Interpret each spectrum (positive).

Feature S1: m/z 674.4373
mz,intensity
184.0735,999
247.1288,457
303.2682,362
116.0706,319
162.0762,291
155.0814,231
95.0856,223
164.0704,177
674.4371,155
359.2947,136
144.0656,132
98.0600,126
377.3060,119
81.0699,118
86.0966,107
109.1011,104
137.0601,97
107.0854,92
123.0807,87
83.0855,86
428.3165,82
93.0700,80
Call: Low-mass fragments fit 162.0762 C6H12NO4+, 155.0814 C7H11N2O2+, 144.0656 C6H10NO3+, 137.0601 C8H9O2+, 123.0807 C8H11O+, 116.0706 C5H10NO2+, 109.1011 C8H13+, 107.0854 C8H11+, 98.0600 C5H8NO+, 95.0856 C7H11+, 93.0700 C7H9+, 86.0966 C5H12N+, 83.0855 C6H11+, 81.0699 C6H9+. Candidate ion formulas, none certain: C37H60N3O8+, score 0.44. Eluted at 7.3 min.

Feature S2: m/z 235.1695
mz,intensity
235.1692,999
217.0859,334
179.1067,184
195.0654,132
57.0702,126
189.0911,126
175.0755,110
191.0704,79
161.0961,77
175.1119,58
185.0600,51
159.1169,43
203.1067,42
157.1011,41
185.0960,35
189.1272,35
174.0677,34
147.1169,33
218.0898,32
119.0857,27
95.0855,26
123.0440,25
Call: C15H23O2+; most likely C15H22O2 as [M+H]+. No structure assigned. Eluted at 7.4 min.

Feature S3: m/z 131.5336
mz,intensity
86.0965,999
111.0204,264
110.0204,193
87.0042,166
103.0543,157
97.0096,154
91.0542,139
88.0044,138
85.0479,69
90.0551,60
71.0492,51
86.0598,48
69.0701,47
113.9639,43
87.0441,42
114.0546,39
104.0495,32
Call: Unassigned. Eluted at 7.4 min.

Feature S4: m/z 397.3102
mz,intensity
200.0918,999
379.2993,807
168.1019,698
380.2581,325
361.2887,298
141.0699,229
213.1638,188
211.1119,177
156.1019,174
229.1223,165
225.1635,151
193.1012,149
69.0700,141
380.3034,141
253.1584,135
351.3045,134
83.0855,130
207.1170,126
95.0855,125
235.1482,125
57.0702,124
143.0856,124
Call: Composition C27H41O2+; not identified further. A better scan would help confirm this. Eluted at 7.4 min.
Peak formulas, by exact mass: 57.0702 = C4H9+ | 69.0700 = C5H9+ | 83.0855 = C6H11+ | 95.0855 = C7H11+ | 141.0699 = C11H9+ | 143.0856 = C11H11+ | 193.1012 = C15H13+ | 207.1170 = C16H15+ | 211.1119 = C15H15O+ | 213.1638 = C16H21+ | 225.1635 = C17H21+ | 229.1223 = C15H17O2+ | 253.1584 = C18H21O+ | 351.3045 = C26H39+ loss of CH2O2 | 361.2887 = C27H37+ loss of 2 H2O | 379.2993 = C27H39O+ loss of H2O

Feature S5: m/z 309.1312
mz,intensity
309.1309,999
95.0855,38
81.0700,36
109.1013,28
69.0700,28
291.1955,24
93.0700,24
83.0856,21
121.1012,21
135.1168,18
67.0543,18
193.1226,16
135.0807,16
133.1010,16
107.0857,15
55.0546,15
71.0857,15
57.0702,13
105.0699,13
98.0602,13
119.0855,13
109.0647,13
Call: C14H22NaO6+; most likely C14H22O6 as [M+Na]+. No structure assigned. Eluted at 7.4 min.
Peak formulas, by exact mass: 55.0546 = C4H7+ | 57.0702 = C4H9+ | 67.0543 = C5H7+ | 69.0700 = C5H9+ | 71.0857 = C5H11+ | 81.0700 = C6H9+ | 83.0856 = C6H11+ | 93.0700 = C7H9+ | 95.0855 = C7H11+ | 105.0699 = C8H9+ | 107.0857 = C8H11+ | 109.0647 = C7H9O+ | 109.1013 = C8H13+ | 119.0855 = C9H11+ | 121.1012 = C9H13+ | 133.1010 = C10H13+ | 135.0807 = C9H11O+ | 135.1168 = C10H15+ | 193.1226 = C12H17O2+ | 309.1309 = C14H22NaO6+ precursor

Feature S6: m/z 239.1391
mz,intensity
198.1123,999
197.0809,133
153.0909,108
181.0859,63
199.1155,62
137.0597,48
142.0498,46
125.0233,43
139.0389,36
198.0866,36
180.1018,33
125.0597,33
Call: Ion formula probably C12H19N2O3+. Eluted at 7.4 min.
Peak formulas, by exact mass: 125.0233 = C6H5O3+ | 137.0597 = C8H9O2+ | 142.0498 = C6H8NO3+ loss of C6H11N | 153.0909 = C9H13O2+ loss of C3H6N2O | 181.0859 = C10H13O3+ loss of C2H6N2 | 198.1123 = C10H16NO3+ loss of C2H3N

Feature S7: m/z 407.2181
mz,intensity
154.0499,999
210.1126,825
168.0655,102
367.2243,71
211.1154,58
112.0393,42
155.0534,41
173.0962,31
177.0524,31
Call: Low-mass fragments fit 168.0655 C8H10NO3+, 154.0499 C7H8NO3+. Candidate ion formulas, none certain: C21H31N2O6+, score 0.29. Eluted at 7.5 min.

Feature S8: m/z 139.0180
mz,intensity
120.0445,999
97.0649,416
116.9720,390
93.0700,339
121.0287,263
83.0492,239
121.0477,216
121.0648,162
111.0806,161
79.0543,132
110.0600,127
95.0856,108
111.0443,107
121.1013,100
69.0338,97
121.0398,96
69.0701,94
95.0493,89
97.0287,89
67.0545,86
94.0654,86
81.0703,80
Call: No confident match or formula. Eluted at 7.5 min.

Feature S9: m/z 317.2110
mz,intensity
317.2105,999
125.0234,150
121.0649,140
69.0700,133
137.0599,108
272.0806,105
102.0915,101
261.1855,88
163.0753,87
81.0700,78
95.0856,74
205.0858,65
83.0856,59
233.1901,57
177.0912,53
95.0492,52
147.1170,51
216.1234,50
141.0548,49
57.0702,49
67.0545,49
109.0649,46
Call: C20H29O3+; most likely C20H28O3 as [M+H]+. No structure assigned. Eluted at 7.5 min.
Candidates for C20H28O3 [M+H]+, with the chance of each: CCC(C)CC(C)C=C(C)C=CC=Cc1cc(O)c(C)c(=O)o1 (in silico): 0.13 | something else: 0.87
Peak formulas, by exact mass: 57.0702 = C4H9+ | 67.0545 = C5H7+ | 69.0700 = C5H9+ | 81.0700 = C6H9+ | 83.0856 = C6H11+ | 95.0492 = C6H7O+ | 95.0856 = C7H11+ | 109.0649 = C7H9O+ | 121.0649 = C8H9O+ | 125.0234 = C6H5O3+ | 137.0599 = C8H9O2+ | 141.0548 = C7H9O3+ | 147.1170 = C11H15+ | 163.0753 = C10H11O2+ | 177.0912 = C11H13O2+ | 205.0858 = C12H13O3+ | 233.1901 = C16H25O+ loss of C4H4O2 | 261.1855 = C17H25O2+ loss of C3H4O | 317.2105 = C20H29O3+ precursor

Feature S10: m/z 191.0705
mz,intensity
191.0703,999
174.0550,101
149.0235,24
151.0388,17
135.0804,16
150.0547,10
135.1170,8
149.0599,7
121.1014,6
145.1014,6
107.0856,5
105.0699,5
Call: Reads as calcium adduct ion (CaC5H15N2O3+). Eluted at 7.5 min.

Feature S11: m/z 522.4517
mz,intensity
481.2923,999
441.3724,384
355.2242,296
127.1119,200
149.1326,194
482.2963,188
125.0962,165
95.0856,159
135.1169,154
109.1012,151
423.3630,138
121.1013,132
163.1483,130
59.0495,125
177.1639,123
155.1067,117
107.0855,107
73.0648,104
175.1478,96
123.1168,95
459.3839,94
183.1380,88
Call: C32H60NO4+; most likely C32H56O4 as [M+NH4]+. No structure assigned. A better scan would help confirm this. Eluted at 7.5 min.
Peak formulas, by exact mass: 59.0495 = C3H7O+ | 73.0648 = C4H9O+ | 95.0856 = C7H11+ | 107.0855 = C8H11+ | 109.1012 = C8H13+ | 121.1013 = C9H13+ | 123.1168 = C9H15+ | 125.0962 = C8H13O+ | 127.1119 = C8H15O+ | 135.1169 = C10H15+ | 149.1326 = C11H17+ | 155.1067 = C9H15O2+ | 163.1483 = C12H19+ | 175.1478 = C13H19+ | 177.1639 = C13H21+ | 183.1380 = C11H19O2+ | 423.3630 = C30H47O+ loss of C2H13NO3 | 441.3724 = C30H49O2+ loss of C2H11NO2 | 459.3839 = C30H51O3+ loss of C2H9NO

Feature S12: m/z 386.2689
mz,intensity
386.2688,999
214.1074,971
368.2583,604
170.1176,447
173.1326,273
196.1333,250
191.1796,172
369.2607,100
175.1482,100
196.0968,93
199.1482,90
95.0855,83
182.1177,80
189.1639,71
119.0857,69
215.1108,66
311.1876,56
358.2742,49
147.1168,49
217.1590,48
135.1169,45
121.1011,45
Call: C24H36NO3+; most likely C24H35NO3 as [M+H]+. No structure assigned. Eluted at 7.6 min.
Peak formulas, by exact mass: 95.0855 = C7H11+ | 119.0857 = C9H11+ | 121.1011 = C9H13+ | 135.1169 = C10H15+ | 147.1168 = C11H15+ | 170.1176 = C9H16NO2+ | 173.1326 = C13H17+ | 175.1482 = C13H19+ | 182.1177 = C10H16NO2+ | 189.1639 = C14H21+ | 191.1796 = C14H23+ | 196.0968 = C10H14NO3+ | 196.1333 = C11H18NO2+ | 199.1482 = C15H19+ | 217.1590 = C15H21O+ | 358.2742 = C23H36NO2+ loss of CO | 368.2583 = C24H34NO2+ loss of H2O | 386.2688 = C24H36NO3+ precursor

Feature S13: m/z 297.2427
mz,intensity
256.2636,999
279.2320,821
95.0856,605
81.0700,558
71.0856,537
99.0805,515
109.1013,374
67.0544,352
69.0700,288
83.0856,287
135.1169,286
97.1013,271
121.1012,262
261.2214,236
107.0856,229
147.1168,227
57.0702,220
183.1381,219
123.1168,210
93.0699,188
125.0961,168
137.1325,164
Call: Composition C18H33O3+; not identified further. Eluted at 7.6 min.
Peak formulas, by exact mass: 57.0702 = C4H9+ | 67.0544 = C5H7+ | 69.0700 = C5H9+ | 71.0856 = C5H11+ | 81.0700 = C6H9+ | 83.0856 = C6H11+ | 93.0699 = C7H9+ | 95.0856 = C7H11+ | 97.1013 = C7H13+ | 99.0805 = C6H11O+ | 107.0856 = C8H11+ | 109.1013 = C8H13+ | 121.1012 = C9H13+ | 123.1168 = C9H15+ | 125.0961 = C8H13O+ | 135.1169 = C10H15+ | 137.1325 = C10H17+ | 147.1168 = C11H15+ | 183.1381 = C11H19O2+ | 261.2214 = C18H29O+ loss of 2 H2O | 279.2320 = C18H31O2+ loss of H2O

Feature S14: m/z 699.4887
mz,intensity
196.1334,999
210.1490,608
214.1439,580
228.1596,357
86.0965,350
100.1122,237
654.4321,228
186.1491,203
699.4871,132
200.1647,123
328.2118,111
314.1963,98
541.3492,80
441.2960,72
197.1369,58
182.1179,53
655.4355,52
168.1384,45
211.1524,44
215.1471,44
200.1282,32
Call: Ion formula probably C36H67N4O9+. Eluted at 7.6 min.
Peak formulas, by exact mass: 86.0965 = C5H12N+ | 100.1122 = C6H14N+ | 168.1384 = C10H18NO+ | 182.1179 = C10H16NO2+ | 186.1491 = C10H20NO2+ | 196.1334 = C11H18NO2+ | 200.1647 = C11H22NO2+ | 210.1490 = C12H20NO2+ | 214.1439 = C11H20NO3+ | 228.1596 = C12H22NO3+ | 314.1963 = C16H28NO5+ | 328.2118 = C17H30NO5+ | 441.2960 = C23H41N2O6+ | 541.3492 = C28H49N2O8+ | 654.4321 = C34H60N3O9+ loss of C2H7N | 699.4871 = C36H67N4O9+ precursor

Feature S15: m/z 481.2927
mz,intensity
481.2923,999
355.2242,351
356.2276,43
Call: C28H42NaO5+; most likely C28H42O5 as [M+Na]+. No structure assigned. Eluted at 7.6 min.
Candidates for C28H42O5 [M+Na]+, with the chance of each: Chaxine B, CC(C)C(C)C=CC(C)C1CCC2C(=CC(=O)OC3(C)CCC(O)CC3=O)C(=O)CCC21C: 0.30 | CC(C)C(C)C=CC(C)C1CCC2C(=CC(=O)OC3CCC(C)(O)C(=O)C3)C(=O)CCC21C: 0.05 | something else: 0.65
Peak formulas, by exact mass: 355.2242 = C21H32NaO3+ | 481.2923 = C28H42NaO5+ precursor

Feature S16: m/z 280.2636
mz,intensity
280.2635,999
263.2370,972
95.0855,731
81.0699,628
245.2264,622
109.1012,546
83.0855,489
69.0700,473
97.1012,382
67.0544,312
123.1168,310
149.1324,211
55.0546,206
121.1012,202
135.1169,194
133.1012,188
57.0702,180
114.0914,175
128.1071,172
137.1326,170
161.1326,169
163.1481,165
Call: A weak lead: FA 18:2 amide, C18H33NO, [M+H]+. Eluted at 7.6 min.
Peak formulas, by exact mass: 55.0546 = C4H7+ | 57.0702 = C4H9+ | 67.0544 = C5H7+ | 69.0700 = C5H9+ | 81.0699 = C6H9+ | 83.0855 = C6H11+ | 95.0855 = C7H11+ | 97.1012 = C7H13+ | 109.1012 = C8H13+ | 114.0914 = C6H12NO+ | 121.1012 = C9H13+ | 123.1168 = C9H15+ | 128.1071 = C7H14NO+ | 133.1012 = C10H13+ | 135.1169 = C10H15+ | 137.1326 = C10H17+ | 149.1324 = C11H17+ | 163.1481 = C12H19+ | 245.2264 = C18H29+ loss of H2O + NH3 | 263.2370 = C18H31O+ loss of NH3 | 280.2635 = C18H34NO+ precursor

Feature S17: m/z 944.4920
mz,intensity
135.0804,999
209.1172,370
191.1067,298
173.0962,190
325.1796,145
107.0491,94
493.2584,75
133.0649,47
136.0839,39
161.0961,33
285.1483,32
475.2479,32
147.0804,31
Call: C57H70NO11+; most likely C57H66O11 as [M+NH4]+. No structure assigned. Eluted at 7.6 min.
Candidates for C57H66O11 [M+NH4]+, with the chance of each: CC(C)(c1ccc(OCC(O)CO)cc1)c1ccc(OCC(O)COc2ccc(C(C)(C)c3ccc(OCC(O)COc4ccc(C(C)(C)c5ccc(OCC6CO6)cc5)cc4)cc3)cc2)cc1 (in silico): 0.16 | something else: 0.84
Peak formulas, by exact mass: 107.0491 = C7H7O+ | 133.0649 = C9H9O+ | 135.0804 = C9H11O+ | 173.0962 = C12H13O+ | 191.1067 = C12H15O2+ | 209.1172 = C12H17O3+ | 325.1796 = C21H25O3+ | 493.2584 = C30H37O6+

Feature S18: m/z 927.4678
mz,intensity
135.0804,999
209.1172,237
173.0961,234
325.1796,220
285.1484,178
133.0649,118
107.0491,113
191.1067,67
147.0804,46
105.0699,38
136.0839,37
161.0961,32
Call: Ion formula probably C57H67O11+. Eluted at 7.6 min.
Peak formulas, by exact mass: 107.0491 = C7H7O+ | 133.0649 = C9H9O+ | 135.0804 = C9H11O+ | 147.0804 = C10H11O+ | 173.0961 = C12H13O+ | 191.1067 = C12H15O2+ | 209.1172 = C12H17O3+ | 285.1484 = C18H21O3+ | 325.1796 = C21H25O3+

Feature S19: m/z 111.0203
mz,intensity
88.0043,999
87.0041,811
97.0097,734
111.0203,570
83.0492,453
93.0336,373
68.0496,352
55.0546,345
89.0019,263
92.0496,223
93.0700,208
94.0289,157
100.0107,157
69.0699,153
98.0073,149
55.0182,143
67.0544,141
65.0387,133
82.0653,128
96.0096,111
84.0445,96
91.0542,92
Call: Low-mass fragments fit 55.0182 C3H3O+. Eluted at 7.7 min.

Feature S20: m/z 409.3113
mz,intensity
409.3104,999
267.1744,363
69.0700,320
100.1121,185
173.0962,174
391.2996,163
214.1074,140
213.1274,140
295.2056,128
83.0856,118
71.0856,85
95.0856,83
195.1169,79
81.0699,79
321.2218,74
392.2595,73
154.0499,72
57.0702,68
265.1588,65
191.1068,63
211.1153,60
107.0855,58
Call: Ion formula probably C28H41O2+. A better scan would help confirm this. Eluted at 7.7 min.
Peak formulas, by exact mass: 57.0702 = C4H9+ | 69.0700 = C5H9+ | 71.0856 = C5H11+ | 81.0699 = C6H9+ | 83.0856 = C6H11+ | 95.0856 = C7H11+ | 107.0855 = C8H11+ | 173.0962 = C12H13O+ | 191.1068 = C12H15O2+ | 195.1169 = C15H15+ | 213.1274 = C15H17O+ | 265.1588 = C19H21O+ | 267.1744 = C19H23O+ | 295.2056 = C21H27O+ | 321.2218 = C23H29O+ loss of C5H12O | 391.2996 = C28H39O+ loss of H2O | 409.3104 = C28H41O2+ precursor

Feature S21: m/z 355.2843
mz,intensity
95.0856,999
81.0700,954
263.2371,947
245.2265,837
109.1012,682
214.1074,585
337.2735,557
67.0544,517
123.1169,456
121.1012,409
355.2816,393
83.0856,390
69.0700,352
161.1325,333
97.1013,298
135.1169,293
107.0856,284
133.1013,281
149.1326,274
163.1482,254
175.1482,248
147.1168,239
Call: C21H39O4+; most likely C21H38O4 as [M+H]+. No structure assigned. Eluted at 7.7 min.
Peak formulas, by exact mass: 67.0544 = C5H7+ | 69.0700 = C5H9+ | 81.0700 = C6H9+ | 83.0856 = C6H11+ | 95.0856 = C7H11+ | 97.1013 = C7H13+ | 107.0856 = C8H11+ | 109.1012 = C8H13+ | 121.1012 = C9H13+ | 123.1169 = C9H15+ | 133.1013 = C10H13+ | 135.1169 = C10H15+ | 147.1168 = C11H15+ | 149.1326 = C11H17+ | 161.1325 = C12H17+ | 163.1482 = C12H19+ | 175.1482 = C13H19+ | 245.2265 = C18H29+ | 263.2371 = C18H31O+ loss of C3H8O3 | 337.2735 = C21H37O3+ loss of H2O | 355.2816 = C21H39O4+ precursor

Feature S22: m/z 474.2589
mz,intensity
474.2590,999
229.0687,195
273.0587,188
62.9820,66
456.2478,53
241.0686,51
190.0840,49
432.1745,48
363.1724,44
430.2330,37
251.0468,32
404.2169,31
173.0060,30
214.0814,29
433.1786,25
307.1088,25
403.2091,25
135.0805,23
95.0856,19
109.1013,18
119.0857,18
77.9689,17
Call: Neutral losses: H2O to 456.2478. Low-mass fragments fit 135.0805 C9H11O+, 119.0857 C9H11+, 109.1013 C8H13+, 95.0856 C7H11+. Eluted at 7.7 min.

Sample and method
Sample origin: Alternaria
Acquired on: Q Exactive
Material: fungal culture extract
Extract: ethyl acetate
Method: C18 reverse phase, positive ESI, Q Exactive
Time: 3 weeks
Title: Chemical and Genetic Fungal Diversity
